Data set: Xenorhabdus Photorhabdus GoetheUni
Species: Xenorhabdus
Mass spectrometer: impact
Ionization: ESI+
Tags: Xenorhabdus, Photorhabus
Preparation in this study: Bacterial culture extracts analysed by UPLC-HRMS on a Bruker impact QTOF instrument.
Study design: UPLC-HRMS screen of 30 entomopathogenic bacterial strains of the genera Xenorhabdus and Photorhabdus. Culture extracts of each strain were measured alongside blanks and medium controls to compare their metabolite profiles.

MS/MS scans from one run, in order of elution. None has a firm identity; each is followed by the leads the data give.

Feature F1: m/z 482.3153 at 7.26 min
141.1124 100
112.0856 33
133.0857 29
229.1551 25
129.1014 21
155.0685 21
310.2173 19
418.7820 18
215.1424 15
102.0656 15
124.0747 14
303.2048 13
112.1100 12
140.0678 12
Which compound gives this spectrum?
Small ions: 112.1100 C7H14N+.

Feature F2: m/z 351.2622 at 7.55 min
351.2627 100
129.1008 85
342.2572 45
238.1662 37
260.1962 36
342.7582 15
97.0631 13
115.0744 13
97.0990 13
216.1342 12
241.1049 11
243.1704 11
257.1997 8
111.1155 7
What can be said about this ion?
Precursor loses C3H9NO2 to 260.1962. Small ions: 111.1155 C8H15+, 97.0990 C7H13+.

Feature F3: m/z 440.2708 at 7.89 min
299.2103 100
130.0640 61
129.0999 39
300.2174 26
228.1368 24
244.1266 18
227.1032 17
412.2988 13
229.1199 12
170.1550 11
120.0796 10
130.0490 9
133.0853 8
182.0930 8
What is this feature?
Not annotated.

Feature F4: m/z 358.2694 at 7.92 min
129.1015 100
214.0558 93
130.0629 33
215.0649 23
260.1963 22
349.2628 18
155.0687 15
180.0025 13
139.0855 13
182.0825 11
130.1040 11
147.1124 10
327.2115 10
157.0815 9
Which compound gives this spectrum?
Not annotated.

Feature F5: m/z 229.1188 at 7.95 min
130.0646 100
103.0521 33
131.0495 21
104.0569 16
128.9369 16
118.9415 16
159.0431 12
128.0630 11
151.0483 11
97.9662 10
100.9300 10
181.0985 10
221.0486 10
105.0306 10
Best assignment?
Tentative composition C13H18NaO2+. Another ion of the same compound would help confirm this. Some main peaks are unassigned, so the spectrum may be mixed.

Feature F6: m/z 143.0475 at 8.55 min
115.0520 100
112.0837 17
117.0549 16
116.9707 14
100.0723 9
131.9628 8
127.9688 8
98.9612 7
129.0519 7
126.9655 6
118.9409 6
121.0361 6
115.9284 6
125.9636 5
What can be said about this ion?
Precursor loses CO to 115.0520. Candidate ion formulas, none certain: C10H7O+, score 0.25.

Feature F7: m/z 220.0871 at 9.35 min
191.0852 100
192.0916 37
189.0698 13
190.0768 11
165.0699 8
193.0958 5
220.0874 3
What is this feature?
Precursor loses CO to 192.0916, CH2O to 190.0768.

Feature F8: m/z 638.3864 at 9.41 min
638.3886 100 precursor
133.0847 40
131.0870 14
103.0735 13 C5H11O2+
177.1117 12
129.0899 10 C7H13O2+
102.0661 9 C3H8N3O+
109.0740 9
101.0576 8 C5H9O2+
147.0995 8 C7H15O3+
153.1011 7 C8H13N2O+
146.0919 7
175.1140 7
116.0812 6 C4H10N3O+
Which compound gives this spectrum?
Likely formula C33H53N5O6 ([M+Na]+, ion C33H53N5NaO6+). Likely class: Carboxylic acids and derivatives. Another ion of the same compound would help confirm this. Confidence 0.86.

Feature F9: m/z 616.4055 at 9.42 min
133.0849 100
227.1749 74
277.1539 69
390.2411 58
503.3232 53
199.1795 47 C11H23N2O+
177.1128 42
124.0785 32
249.1598 31
103.0734 28 C5H11O2+
102.0652 27 C3H8N3O+
109.0739 26 C6H9N2+
340.2583 22
131.0871 22
Which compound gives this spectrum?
Likely formula C33H53N5O6 ([M+H]+, ion C33H54N5O6+). Confidence 0.89.

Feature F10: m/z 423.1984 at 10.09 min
423.1989 100 precursor
337.1600 12
195.0622 9
251.1249 8
149.0214 7 C8H5O3+
281.1003 7 C14H17O6+
341.2664 5
282.1027 4
342.2692 3
150.0255 2
135.0034 2 C5H4NaO3+
309.1309 2
354.1817 2
252.1334 2
What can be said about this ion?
Likely formula C20H32O8 ([M+Na]+, ion C20H32NaO8+). A better scan would help confirm this. Confidence 0.85.
Structure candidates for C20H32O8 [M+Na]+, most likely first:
0.07 CC1CCCC(=O)OC(C)CC(=O)OC(C)CCCC(=O)OC(C)CC(=O)O1 (in silico)
0.04 CC1CCCC(=O)OC(C)CC(=O)OC(C)CC(=O)OC(C)CCCC(=O)O1 (in silico)
0.89 other

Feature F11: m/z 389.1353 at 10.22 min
220.0844 100
266.0891 77
219.0795 66 C16H11O+
294.0848 59
204.0892 58
187.0392 47 C11H7O3+
192.0875 46
259.0732 43
115.0531 39 C9H7+
203.0838 39 C16H11+
232.0832 38
191.0844 34 C15H11+
389.1368 33 precursor
105.0314 32
Annotation?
Tentative composition C22H22NaO5+. Another ion of the same compound would help confirm this. Confidence 0.69.

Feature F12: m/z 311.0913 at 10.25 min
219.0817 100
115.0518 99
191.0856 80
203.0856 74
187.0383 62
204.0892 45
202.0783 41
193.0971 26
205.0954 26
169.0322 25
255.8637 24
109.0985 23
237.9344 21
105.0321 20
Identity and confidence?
Tentative composition C18H15O5+.

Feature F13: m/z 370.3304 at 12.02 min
308.2937 100 C20H38NO+ loss of C2H6O2
106.0845 38 C4H12NO2+
309.2988 21
109.1013 8 C8H13+
310.3021 6
367.1346 5
281.0996 5
184.8876 5
149.1323 5 C11H17+
370.3306 4 precursor
97.0993 4
127.1120 3
283.2657 3
324.3257 3
Best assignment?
Tentatively the lipid FA 18:1 amide of 2-(2-aminoethoxy)ethanol (C22H43NO3, [M+H]+). Confidence 0.53.

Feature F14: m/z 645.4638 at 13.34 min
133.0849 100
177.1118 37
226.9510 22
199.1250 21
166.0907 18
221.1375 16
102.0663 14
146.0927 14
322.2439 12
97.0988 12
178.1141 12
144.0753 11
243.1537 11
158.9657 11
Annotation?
Small ions: 97.0988 C7H13+.

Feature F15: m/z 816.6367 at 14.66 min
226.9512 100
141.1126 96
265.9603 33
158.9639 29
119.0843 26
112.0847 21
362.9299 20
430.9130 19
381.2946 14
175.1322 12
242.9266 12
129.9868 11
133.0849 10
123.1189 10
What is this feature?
Tentative composition C42H90NO13+. A better scan would help confirm this. Some main peaks are unassigned, so the spectrum may be mixed.

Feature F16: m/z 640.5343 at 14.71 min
133.0846 100
283.2633 89 C18H35O2+
623.5104 63 C34H71O9+ loss of NH3
311.2935 58 C20H39O2+
640.5377 51
638.6068 36
265.9632 34
284.2649 32
177.1125 28
226.9519 28
158.9634 21
371.2287 20
607.5638 19
253.2897 17
Annotation?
Tentative composition C34H74NO9+. Confidence 0.77.
